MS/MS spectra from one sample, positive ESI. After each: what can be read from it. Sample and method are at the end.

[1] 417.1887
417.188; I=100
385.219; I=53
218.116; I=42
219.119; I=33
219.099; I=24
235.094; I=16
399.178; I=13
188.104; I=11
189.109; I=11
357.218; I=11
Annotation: C21H30NaO7+; most likely C21H30O7 as [M+Na]+. No structure assigned. Retention time: 4.3 min.

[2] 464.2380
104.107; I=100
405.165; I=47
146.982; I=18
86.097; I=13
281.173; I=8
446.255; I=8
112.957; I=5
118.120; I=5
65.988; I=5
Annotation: Tentatively the lipid LPC 11:0;O (C19H40NO8P, [M+Na]+). (p = 0.55). Retention time: 3.5 min.
Assigned peaks: 405.165 = C16H31NaO8P+; 281.173 = C14H26NaO4+; 146.982 = C2H5NaO4P+; 104.107 = C5H14NO+; 86.097 = C5H12N+

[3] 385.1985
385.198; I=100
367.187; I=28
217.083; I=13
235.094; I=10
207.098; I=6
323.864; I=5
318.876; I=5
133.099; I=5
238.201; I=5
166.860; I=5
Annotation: Ion formula probably C21H30NaO5+. (p = 0.88). Retention time: 5.0 min.
Assigned peaks: 385.198 = precursor; 367.187 = C21H28NaO4+; 235.094 = C11H16NaO4+; 217.083 = C11H14NaO3+

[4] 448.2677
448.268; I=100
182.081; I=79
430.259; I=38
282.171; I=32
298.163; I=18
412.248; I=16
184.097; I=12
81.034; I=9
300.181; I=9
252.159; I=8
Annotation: Tentative formulas, best first: C25H38NO6+, score 0.75. The first would be C25H37NO6 as [M+H]+. Under C25H38NO6+: fragment formulas: 430.259 C25H36NO5+, 412.248 C25H34NO4+, 300.181 C15H26NO5+, 282.171 C15H24NO4+, 252.159 C14H22NO3+, 184.097 C9H14NO3+, 182.081 C9H12NO3+, 81.034 C5H5O+. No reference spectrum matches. Retention time: 4.4 min.

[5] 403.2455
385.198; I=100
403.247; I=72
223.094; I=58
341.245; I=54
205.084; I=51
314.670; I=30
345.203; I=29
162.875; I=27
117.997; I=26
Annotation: Ion formula probably C22H36NaO5+. This scan alone may not settle the call. (p = 0.81). Retention time: 4.8 min.
Possible structures for C22H36O5 [M+Na]+ (probability): Limaprost, CCCCC(C)CC(O)C=CC1C(O)CC(=O)C1CCCCC=CC(=O)O, p=0.19; other, p=0.81
Assigned peaks: 403.247 = precursor; 345.203 = C19H30NaO4+; 341.245 = C21H34NaO2+; 223.094 = C10H16NaO4+; 205.084 = C10H14NaO3+

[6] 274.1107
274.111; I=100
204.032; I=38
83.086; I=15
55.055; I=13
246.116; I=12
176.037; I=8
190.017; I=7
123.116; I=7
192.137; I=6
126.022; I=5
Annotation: Mass differences fit CO to 246.116. Tentative formulas, best first: C12H20NO4S+, score 0.58; C15H17ClN3+, score 0.42. The first would be C12H19NO4S as [M+H]+. Under C12H20NO4S+: main product ions: 246.116 C11H20NO3S+, 204.032 C7H10NO4S+, 190.017 C6H8NO4S+, 176.037 C6H10NO3S+, 126.022 C2H8NO3S+, 123.116 C9H15+, 83.086 C6H11+, 55.055 C4H7+. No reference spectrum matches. Retention time: 4.9 min.

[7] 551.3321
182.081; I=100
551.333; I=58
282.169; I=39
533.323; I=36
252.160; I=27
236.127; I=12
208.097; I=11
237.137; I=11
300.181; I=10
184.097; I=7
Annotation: C29H47N2O8+; most likely C29H46N2O8 as [M+H]+. No structure assigned. (p = 0.80). Retention time: 3.8 min.
Assigned peaks: 551.333 = precursor; 533.323 = C29H45N2O7+; 300.181 = C15H26NO5+; 252.160 = C14H22NO3+; 237.137 = C13H19NO3+•; 236.127 = C13H18NO3+; 208.097 = C11H14NO3+; 184.097 = C9H14NO3+; 182.081 = C9H12NO3+

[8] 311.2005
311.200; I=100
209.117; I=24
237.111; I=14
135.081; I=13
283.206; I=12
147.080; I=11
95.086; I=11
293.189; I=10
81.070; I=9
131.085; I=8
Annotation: Composition C21H27O2+; not identified further. (p = 0.98). Retention time: 5.2 min.
Assigned peaks: 311.200 = precursor; 293.189 = C21H25O+; 283.206 = C20H27O+; 147.080 = C10H11O+; 135.081 = C9H11O+; 131.085 = C10H11+; 95.086 = C7H11+; 81.070 = C6H9+

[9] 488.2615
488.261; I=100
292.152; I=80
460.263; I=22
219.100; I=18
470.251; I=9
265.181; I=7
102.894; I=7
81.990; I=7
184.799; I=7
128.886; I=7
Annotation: Ion formula probably C25H39NNaO7+. (p = 0.68). Retention time: 3.6 min.
Assigned peaks: 488.261 = precursor; 470.251 = C25H37NNaO6+; 292.152 = C14H23NNaO4+; 219.100 = C11H16NaO3+; 81.990 = CHNNaO2+

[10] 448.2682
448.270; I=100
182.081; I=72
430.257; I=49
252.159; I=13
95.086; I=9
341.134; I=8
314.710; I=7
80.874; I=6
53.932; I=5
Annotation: Mass differences fit H2O to 430.257. Tentative formulas, best first: C25H38NO6+, score 0.83. The first would be C25H37NO6 as [M+H]+. Under C25H38NO6+: assigned ions: 430.257 C25H36NO5+, 252.159 C14H22NO3+, 182.081 C9H12NO3+, 95.086 C7H11+. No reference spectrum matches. Retention time: 3.7 min.

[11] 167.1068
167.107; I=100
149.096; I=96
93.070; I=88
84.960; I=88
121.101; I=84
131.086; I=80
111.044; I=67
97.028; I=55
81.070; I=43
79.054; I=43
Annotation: Composition C10H15O2+; not identified further. This scan alone may not settle the call. (p = 0.97). Retention time: 4.4 min.
Assigned peaks: 167.107 = precursor; 149.096 = C10H13O+; 131.086 = C10H11+; 111.044 = C6H7O2+; 97.028 = C5H5O2+; 93.070 = C7H9+; 81.070 = C6H9+; 79.054 = C6H7+

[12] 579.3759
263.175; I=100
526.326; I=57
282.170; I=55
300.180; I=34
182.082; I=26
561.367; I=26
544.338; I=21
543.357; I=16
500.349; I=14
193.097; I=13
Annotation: C30H51N4O7+; most likely C30H50N4O7 as [M+H]+. No structure assigned. (p = 0.83). Retention time: 3.9 min.
Assigned peaks: 544.338 = C30H46N3O6+; 526.326 = C30H44N3O5+; 500.349 = C29H46N3O4+; 300.180 = C15H26NO5+; 282.170 = C15H24NO4+; 263.175 = C15H23N2O2+; 193.097 = C10H13N2O2+; 182.082 = C9H12NO3+

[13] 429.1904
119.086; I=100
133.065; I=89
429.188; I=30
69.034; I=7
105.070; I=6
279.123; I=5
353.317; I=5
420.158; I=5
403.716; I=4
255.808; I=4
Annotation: Ion formula probably C24H29O7+. (p = 0.88). Retention time: 5.1 min.
Assigned peaks: 429.188 = precursor; 279.123 = C15H19O5+; 133.065 = C9H9O+; 119.086 = C9H11+; 105.070 = C8H9+; 69.034 = C4H5O+

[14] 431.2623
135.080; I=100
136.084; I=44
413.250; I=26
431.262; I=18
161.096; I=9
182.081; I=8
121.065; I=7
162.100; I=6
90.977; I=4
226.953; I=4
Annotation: Fragments with one fitting formula: 135.080 C9H11O+, 121.065 C8H9O+. Formula: undetermined. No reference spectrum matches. Retention time: 4.9 min.

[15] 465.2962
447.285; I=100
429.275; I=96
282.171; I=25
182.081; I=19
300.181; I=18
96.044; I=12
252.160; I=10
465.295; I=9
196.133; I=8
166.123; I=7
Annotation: C25H41N2O6+; most likely C25H40N2O6 as [M+H]+. No structure assigned. (p = 0.85). Retention time: 3.8 min.
Assigned peaks: 465.295 = precursor; 447.285 = C25H39N2O5+; 429.275 = C25H37N2O4+; 300.181 = C15H26NO5+; 282.171 = C15H24NO4+; 252.160 = C14H22NO3+; 196.133 = C11H18NO2+; 182.081 = C9H12NO3+; 166.123 = C10H16NO+; 96.044 = C5H6NO+

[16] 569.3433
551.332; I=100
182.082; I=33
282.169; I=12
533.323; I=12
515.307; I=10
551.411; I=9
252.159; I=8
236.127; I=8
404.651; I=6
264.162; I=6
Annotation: C29H49N2O9+; most likely C29H48N2O9 as [M+H]+. No structure assigned. (p = 0.87). Retention time: 3.6 min.
Assigned peaks: 551.332 = C29H47N2O8+; 533.323 = C29H45N2O7+; 252.159 = C14H22NO3+; 236.127 = C13H18NO3+; 182.082 = C9H12NO3+

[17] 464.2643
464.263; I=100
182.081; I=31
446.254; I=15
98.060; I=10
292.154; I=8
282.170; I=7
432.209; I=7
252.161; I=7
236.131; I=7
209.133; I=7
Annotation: Ion formula probably C25H38NO7+. (p = 0.79). Retention time: 4.4 min.
Assigned peaks: 464.263 = precursor; 446.254 = C25H36NO6+; 292.154 = C16H22NO4+; 282.170 = C15H24NO4+; 209.133 = C16H17+; 182.081 = C9H12NO3+; 98.060 = C5H8NO+

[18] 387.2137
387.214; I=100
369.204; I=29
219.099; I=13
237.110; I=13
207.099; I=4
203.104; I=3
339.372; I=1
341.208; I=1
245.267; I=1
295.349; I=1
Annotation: Mass differences fit H2O to 369.204. Tentative formulas, best first: C21H32NaO5+, score 0.30. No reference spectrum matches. Retention time: 5.2 min.

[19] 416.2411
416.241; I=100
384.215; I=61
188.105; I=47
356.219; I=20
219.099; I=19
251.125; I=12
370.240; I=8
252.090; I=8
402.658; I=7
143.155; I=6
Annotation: Ion formula probably C22H35NNaO5+. (p = 0.61). Retention time: 4.2 min.
Assigned peaks: 416.241 = precursor; 384.215 = C21H31NNaO4+; 356.219 = C20H31NNaO3+; 251.125 = C12H20NaO4+; 219.099 = C11H16NaO3+; 188.105 = C10H15NNaO+

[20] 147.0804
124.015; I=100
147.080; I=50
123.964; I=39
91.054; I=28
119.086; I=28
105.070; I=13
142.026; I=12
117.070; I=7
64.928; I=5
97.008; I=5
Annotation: Composition C10H11O+; not identified further. Some main peaks are unassigned, so the spectrum may be mixed. Retention time: 5.0 min.

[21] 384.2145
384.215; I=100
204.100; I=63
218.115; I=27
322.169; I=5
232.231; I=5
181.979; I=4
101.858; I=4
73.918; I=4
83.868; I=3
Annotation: C21H31NNaO4+; most likely C21H31NO4 as [M+Na]+. No structure assigned. (p = 0.74). Retention time: 4.9 min.
Assigned peaks: 384.215 = precursor; 218.115 = C11H17NNaO2+; 204.100 = C10H15NNaO2+

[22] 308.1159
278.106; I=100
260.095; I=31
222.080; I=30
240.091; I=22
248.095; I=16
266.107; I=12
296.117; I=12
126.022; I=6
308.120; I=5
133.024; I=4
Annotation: Ion formula probably C12H22NO6S+. This ion alone may not settle the call. (p = 0.64). Retention time: 5.2 min.
Assigned peaks: 308.120 = precursor; 278.106 = C11H20NO5S+; 260.095 = C11H18NO4S+; 248.095 = C10H18NO4S+; 222.080 = C8H16NO4S+; 126.022 = C2H8NO3S+

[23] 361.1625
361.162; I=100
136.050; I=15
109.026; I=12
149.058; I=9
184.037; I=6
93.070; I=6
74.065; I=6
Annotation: Ion formula probably C18H26NaO6+. (p = 0.75). Retention time: 4.0 min.
Assigned peaks: 361.162 = precursor; 184.037 = C8H8O5+•; 149.058 = C7H10NaO2+; 109.026 = C4H6NaO2+; 93.070 = C7H9+

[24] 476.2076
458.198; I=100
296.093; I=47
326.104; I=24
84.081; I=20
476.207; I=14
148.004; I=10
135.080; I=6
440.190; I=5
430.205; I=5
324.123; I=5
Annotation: Ion formula probably C23H35NNaO6S+. This ion alone may not settle the call. (p = 0.76). Retention time: 4.8 min.
Assigned peaks: 476.207 = precursor; 458.198 = C23H33NNaO5S+; 326.104 = C13H21NNaO5S+; 324.123 = C14H23NNaO4S+; 296.093 = C12H19NNaO4S+; 135.080 = C9H11O+; 84.081 = C5H10N+

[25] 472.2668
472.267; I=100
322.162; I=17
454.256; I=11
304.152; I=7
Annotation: Ion formula probably C25H39NNaO6+. (p = 0.80). Retention time: 5.0 min.
Possible structures for C25H39NO6 [M+Na]+ (probability): $:00in-source, COC(=O)C=CC(O)C(O)CCC(C)=CC1C=C(C)C(C)C2C(CC(C)C)NC(=O)C12O, p=0.09; CCCCCCC(C)C=C(C)C=CC(=O)NC1=CC(O)(CCCCC(=O)O)C(O)CC1=O (in silico), p=0.03; other, p=0.88
Assigned peaks: 472.267 = precursor; 454.256 = C25H37NNaO5+; 322.162 = C15H25NNaO5+; 304.152 = C15H23NNaO4+

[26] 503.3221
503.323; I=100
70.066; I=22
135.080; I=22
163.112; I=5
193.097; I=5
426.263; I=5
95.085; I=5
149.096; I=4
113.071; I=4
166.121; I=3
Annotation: Fragments with one fitting formula: 163.112 C11H15O+, 149.096 C10H13O+, 135.080 C9H11O+, 113.071 C5H9N2O+, 95.085 C7H11+, 70.066 C4H8N+. Commonly read as 70.066 (proline immonium), though other structures fit. Formula: undetermined. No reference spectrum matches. Retention time: 4.8 min.

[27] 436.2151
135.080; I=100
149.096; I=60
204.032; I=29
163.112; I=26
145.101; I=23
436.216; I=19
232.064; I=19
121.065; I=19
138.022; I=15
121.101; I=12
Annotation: Ion formula probably C23H34NO5S+. (p = 0.73). Retention time: 4.8 min.
Assigned peaks: 436.216 = precursor; 232.064 = C9H14NO4S+; 204.032 = C7H10NO4S+; 163.112 = C11H15O+; 149.096 = C10H13O+; 145.101 = C11H13+; 138.022 = C3H8NO3S+; 135.080 = C9H11O+; 121.065 = C8H9O+

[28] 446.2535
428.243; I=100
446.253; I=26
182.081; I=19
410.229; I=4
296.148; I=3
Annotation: Ion formula probably C25H36NO6+. (p = 0.77). Retention time: 4.5 min.
Assigned peaks: 446.253 = precursor; 428.243 = C25H34NO5+; 182.081 = C9H12NO3+

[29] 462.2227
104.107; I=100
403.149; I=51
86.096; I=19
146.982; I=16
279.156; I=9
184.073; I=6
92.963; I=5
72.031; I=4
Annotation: Likely the lipid PC 11:0 (C19H38NO8P, [M+Na]+). (p = 0.74). Retention time: 3.6 min.
Assigned peaks: 403.149 = C16H29NaO8P+; 279.156 = C14H24NaO4+; 146.982 = C2H5NaO4P+; 104.107 = C5H14NO+; 86.096 = C5H12N+

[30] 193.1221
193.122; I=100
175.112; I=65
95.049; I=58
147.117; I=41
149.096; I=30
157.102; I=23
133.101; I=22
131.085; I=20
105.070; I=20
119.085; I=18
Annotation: Tentatively Jasmonic acid, CCC=CCC1C(=O)CCC1CC(=O)O (C12H18O3, [M+H-H2O]+). (p = 0.55). Retention time: 5.1 min.
Possible structures for C12H18O3 [M+H-H2O]+ (probability): Jasmonic acid, CCC=CCC1C(=O)CCC1CC(=O)O, p=0.55; other, p=0.45
Assigned peaks: 193.122 = precursor; 175.112 = C12H15O+; 157.102 = C12H13+; 149.096 = C10H13O+; 147.117 = C11H15+; 131.085 = C10H11+; 119.085 = C9H11+; 105.070 = C8H9+; 95.049 = C6H7O+

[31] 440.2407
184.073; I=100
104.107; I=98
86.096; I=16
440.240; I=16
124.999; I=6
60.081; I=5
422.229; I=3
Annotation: Tentatively the lipid PC 11:0 (C19H38NO8P, [M+H]+). (p = 0.95). Retention time: 3.5 min.
Assigned peaks: 440.240 = precursor; 184.073 = C5H15NO4P+; 124.999 = C2H6O4P+; 104.107 = C5H14NO+; 86.096 = C5H12N+; 60.081 = C3H10N+

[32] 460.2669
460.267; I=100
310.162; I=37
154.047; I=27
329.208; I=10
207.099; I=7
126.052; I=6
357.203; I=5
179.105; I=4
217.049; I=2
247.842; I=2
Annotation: Ion formula probably C24H39NNaO6+. (p = 0.58). Retention time: 5.0 min.
Assigned peaks: 460.267 = precursor; 357.203 = C20H30NaO4+; 329.208 = C19H30NaO3+; 310.162 = C14H25NNaO5+; 207.099 = C10H16NaO3+; 179.105 = C9H16NaO2+; 154.047 = C5H9NNaO3+; 126.052 = C4H9NNaO2+

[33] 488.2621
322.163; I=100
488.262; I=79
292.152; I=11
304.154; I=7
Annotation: Ion formula probably C25H39NNaO7+. This scan alone may not settle the call. (p = 0.73). Retention time: 4.4 min.
Assigned peaks: 488.262 = precursor; 322.163 = C15H25NNaO5+; 304.154 = C17H22NO4+; 292.152 = C14H23NNaO4+

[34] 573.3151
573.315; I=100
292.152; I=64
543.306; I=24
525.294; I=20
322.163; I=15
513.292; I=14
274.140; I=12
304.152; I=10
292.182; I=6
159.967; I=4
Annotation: Mass differences fit CH2O to 543.306. Tentative formulas, best first: C29H46N2NaO8+, score 0.13. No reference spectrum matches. Retention time: 3.9 min.

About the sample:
Source given for the study: environmental samples
MS platform: Q Exactive
Sample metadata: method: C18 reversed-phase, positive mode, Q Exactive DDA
Data set: Earth Microbiome Project - EMP500 - Metabolomics v2 - Q-Exactive
